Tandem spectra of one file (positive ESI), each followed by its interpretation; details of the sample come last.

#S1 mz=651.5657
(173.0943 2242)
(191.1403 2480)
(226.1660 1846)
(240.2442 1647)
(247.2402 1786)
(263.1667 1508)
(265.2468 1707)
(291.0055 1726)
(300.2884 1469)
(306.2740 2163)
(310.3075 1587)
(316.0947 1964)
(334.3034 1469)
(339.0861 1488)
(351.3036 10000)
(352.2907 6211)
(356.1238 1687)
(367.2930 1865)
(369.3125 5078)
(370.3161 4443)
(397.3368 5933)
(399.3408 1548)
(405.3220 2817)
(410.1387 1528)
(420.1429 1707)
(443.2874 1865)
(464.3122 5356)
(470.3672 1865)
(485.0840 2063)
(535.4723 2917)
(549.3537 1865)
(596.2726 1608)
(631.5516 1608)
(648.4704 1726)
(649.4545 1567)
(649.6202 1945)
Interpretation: Composition C39H75N2O5+; not identified further. This scan alone may not settle the call. RT = 594 s

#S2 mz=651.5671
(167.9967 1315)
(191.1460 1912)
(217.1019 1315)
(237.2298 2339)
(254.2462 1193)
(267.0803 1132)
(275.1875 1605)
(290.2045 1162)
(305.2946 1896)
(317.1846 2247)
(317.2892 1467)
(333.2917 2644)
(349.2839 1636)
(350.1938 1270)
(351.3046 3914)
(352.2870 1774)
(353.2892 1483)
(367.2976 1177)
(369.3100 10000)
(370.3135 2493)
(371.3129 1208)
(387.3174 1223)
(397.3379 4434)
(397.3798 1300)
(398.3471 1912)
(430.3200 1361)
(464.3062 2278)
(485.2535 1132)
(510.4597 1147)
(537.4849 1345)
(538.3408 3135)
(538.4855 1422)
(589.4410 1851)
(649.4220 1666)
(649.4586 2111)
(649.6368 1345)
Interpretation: Composition C39H75N2O5+; not identified further. This scan alone may not settle the call. RT = 595 s

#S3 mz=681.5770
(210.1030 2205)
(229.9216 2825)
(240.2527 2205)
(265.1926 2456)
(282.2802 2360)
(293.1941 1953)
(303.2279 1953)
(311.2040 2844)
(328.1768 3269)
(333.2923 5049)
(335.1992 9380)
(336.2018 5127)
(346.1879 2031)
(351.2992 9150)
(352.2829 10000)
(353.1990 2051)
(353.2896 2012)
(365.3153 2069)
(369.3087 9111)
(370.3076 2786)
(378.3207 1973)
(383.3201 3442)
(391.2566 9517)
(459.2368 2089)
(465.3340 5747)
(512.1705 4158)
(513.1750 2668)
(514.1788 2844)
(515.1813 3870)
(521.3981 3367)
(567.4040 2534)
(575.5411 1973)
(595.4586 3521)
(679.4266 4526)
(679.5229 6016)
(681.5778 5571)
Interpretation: Best ion formula, uncertain: C40H77N2O6+. RT = 600 s

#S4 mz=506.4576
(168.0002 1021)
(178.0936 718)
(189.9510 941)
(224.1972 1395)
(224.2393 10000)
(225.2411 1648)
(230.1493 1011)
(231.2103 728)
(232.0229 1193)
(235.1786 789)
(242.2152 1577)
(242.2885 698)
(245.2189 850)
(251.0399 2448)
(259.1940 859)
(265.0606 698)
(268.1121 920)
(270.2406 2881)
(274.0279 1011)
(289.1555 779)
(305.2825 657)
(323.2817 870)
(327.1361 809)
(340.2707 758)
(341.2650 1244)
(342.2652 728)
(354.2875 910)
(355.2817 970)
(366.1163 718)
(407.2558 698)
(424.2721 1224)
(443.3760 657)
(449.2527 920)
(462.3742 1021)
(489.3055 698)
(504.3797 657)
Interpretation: Best ion formula, uncertain: C32H60NO3+. This scan alone may not settle the call. RT = 601 s

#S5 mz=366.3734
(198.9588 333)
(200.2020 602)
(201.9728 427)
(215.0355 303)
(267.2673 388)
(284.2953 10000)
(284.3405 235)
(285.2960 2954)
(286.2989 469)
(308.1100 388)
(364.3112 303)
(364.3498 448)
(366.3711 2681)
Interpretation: Likely N-cyclohexyloctadecanamide, CCCCCCCCCCCCCCCCCC(=O)NC1CCCCC1 or a close isomer (C24H47NO, [M+H]+). This scan alone may not settle the call. Confidence 0.73. RT = 602 s.
Structure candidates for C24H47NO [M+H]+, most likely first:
  N-cyclohexyloctadecanamide, CCCCCCCCCCCCCCCCCC(=O)NC1CCCCC1 (73%)
  something else (27%)

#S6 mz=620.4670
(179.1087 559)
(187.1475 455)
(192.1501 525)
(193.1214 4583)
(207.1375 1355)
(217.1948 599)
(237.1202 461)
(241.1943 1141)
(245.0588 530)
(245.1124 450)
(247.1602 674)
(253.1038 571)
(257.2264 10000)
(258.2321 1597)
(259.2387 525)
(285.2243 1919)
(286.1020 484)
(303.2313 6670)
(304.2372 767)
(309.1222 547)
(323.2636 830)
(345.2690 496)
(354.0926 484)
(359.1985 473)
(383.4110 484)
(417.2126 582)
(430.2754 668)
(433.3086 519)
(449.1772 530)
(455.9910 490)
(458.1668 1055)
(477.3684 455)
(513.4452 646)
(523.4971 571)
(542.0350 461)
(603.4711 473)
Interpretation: Fragments: 303.2313 C20H31O2+, 257.2264 C19H29+, 207.1375 C13H19O2+, 193.1214 C12H17O2+. Best ion formula, uncertain: C40H62NO4+. Confidence 0.81. RT = 603 s

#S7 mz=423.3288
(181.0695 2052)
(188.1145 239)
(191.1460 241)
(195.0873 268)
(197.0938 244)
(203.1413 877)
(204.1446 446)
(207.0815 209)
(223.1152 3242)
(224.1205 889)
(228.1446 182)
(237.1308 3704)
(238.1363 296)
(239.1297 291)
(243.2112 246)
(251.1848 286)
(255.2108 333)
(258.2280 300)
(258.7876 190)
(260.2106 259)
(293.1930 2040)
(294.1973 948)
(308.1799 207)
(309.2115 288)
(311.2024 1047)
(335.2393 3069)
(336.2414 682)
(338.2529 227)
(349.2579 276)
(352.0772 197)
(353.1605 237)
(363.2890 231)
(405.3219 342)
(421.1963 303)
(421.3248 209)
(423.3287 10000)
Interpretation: Formula candidates: C26H47O2S+, score 0.29. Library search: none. RT = 605 s

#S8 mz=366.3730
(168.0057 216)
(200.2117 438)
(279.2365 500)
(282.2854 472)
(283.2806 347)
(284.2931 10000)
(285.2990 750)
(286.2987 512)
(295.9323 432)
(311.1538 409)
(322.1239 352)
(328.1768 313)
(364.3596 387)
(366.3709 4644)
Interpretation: Ion C24H48NO+, likely [M+H]+ of C24H47NO; structure open. This scan alone may not settle the call. Confidence 0.84. RT = 606 s.
Structure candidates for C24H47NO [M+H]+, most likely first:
  N-cyclohexyloctadecanamide, CCCCCCCCCCCCCCCCCC(=O)NC1CCCCC1 (23%)
  something else (77%)

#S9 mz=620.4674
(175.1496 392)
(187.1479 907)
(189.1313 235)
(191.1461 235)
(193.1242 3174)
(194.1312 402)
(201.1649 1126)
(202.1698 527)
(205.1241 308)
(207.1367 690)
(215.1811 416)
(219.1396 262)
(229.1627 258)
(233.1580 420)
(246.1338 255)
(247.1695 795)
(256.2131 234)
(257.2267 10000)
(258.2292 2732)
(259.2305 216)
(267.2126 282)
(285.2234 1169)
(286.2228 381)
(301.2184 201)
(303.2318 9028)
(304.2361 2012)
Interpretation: Best ion formula, uncertain: C40H62NO4+. This scan alone may not settle the call. Confidence 0.82. RT = 607 s

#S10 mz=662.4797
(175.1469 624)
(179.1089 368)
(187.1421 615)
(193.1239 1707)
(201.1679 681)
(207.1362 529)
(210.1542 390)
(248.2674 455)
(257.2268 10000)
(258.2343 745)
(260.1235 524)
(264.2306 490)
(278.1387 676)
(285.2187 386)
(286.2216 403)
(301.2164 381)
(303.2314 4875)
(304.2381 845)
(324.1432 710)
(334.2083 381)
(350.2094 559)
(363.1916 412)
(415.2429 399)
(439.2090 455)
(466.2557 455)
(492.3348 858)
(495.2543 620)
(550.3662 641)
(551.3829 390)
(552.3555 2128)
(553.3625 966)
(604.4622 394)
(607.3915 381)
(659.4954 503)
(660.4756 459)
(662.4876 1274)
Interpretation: Fragment formulas: 303.2314 C20H31O2+, 257.2268 C19H29+, 201.1679 C12H25S+. Best ion formula, uncertain: C39H68NO5S+. Confidence 0.54. RT = 607 s

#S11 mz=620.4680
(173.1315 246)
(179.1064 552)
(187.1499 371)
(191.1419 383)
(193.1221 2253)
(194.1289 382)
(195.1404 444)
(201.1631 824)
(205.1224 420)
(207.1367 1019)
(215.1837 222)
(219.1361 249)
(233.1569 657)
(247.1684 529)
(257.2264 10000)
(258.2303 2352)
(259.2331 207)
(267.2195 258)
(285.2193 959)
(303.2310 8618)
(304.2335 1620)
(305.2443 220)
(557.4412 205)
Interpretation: Peaks explained: 303.2310 C20H31O2+, 257.2264 C19H29+, 207.1367 C13H19O2+, 193.1221 C12H17O2+. Ion C40H62NO4+, likely [M+NH4]+ of C40H58O4; structure open. Confidence 0.74. RT = 607 s

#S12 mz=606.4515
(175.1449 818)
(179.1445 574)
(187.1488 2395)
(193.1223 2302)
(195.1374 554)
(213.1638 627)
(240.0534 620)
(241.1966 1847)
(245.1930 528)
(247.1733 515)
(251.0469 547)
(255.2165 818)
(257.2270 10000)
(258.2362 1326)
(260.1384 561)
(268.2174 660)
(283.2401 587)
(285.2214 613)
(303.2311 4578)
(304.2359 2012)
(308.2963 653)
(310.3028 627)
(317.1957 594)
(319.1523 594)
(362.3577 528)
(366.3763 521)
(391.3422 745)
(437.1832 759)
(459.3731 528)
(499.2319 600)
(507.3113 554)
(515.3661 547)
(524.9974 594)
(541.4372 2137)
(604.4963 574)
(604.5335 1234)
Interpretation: Fragment formulas: 303.2311 C20H31O2+, 257.2270 C19H29+, 187.1488 C14H19+. Best ion formula, uncertain: C39H60NO4+. Confidence 0.86. RT = 608 s

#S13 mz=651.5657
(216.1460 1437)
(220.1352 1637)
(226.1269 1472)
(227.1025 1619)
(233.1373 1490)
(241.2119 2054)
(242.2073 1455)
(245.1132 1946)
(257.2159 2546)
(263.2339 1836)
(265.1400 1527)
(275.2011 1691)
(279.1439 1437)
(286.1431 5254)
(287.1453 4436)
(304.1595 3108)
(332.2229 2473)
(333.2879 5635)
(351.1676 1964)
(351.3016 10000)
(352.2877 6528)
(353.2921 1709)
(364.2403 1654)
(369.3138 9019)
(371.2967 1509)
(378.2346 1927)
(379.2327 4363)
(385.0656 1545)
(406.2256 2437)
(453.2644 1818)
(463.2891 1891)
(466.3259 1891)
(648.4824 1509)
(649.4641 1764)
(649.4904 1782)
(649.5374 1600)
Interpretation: Composition C39H75N2O5+; not identified further. This scan alone may not settle the call. RT = 610 s

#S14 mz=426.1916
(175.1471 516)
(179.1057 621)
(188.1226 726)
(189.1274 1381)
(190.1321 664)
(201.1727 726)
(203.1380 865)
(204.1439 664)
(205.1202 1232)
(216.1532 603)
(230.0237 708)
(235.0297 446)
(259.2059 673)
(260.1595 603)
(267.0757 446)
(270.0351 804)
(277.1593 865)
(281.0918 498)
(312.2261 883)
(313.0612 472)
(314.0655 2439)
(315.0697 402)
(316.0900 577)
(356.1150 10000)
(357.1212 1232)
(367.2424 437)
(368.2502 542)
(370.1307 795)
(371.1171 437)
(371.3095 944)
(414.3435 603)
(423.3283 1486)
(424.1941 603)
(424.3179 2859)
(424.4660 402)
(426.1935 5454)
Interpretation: Formula: undetermined. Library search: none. RT = 610 s

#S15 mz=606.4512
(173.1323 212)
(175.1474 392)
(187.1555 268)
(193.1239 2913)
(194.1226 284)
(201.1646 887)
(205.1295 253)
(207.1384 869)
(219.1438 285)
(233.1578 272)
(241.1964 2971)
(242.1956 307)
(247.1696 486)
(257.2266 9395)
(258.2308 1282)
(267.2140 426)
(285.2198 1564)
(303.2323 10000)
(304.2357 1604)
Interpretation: Best ion formula, uncertain: C39H60NO4+. This scan alone may not settle the call. Confidence 0.84. RT = 611 s

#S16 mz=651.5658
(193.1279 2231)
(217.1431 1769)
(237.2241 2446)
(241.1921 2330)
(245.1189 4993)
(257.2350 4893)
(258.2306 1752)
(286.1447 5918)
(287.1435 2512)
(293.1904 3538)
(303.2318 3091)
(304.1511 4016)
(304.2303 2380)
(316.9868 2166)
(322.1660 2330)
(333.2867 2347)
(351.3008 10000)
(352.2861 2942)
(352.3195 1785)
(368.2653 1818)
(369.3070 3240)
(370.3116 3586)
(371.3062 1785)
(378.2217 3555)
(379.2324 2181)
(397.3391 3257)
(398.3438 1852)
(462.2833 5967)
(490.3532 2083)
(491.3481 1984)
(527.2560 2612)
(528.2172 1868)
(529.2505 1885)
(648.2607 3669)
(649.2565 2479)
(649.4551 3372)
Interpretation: Composition C39H75N2O5+; not identified further. This scan alone may not settle the call. RT = 615 s

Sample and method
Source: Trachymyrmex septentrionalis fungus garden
MS platform: maXis
Run details: material: fungus garden; extract: dichloromethane/methanol; method: C18 reversed phase, ESI, maXis Q-TOF
Title: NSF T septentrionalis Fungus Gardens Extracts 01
